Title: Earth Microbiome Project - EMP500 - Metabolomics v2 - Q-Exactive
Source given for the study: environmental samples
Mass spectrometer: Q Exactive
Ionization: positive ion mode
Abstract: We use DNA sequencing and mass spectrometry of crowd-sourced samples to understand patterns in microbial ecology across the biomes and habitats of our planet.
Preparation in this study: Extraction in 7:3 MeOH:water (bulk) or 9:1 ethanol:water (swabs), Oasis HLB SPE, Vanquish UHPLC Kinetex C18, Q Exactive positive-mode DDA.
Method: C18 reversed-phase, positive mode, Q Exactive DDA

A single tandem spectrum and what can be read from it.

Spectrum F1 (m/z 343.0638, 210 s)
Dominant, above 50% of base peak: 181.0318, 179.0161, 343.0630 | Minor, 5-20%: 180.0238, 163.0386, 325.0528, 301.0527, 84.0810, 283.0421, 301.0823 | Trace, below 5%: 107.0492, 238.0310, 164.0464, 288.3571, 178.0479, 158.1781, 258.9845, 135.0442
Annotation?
Precursor loses H2O to 325.0528. By mass alone: 84.0810 C5H10N+. No formula scored well. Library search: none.
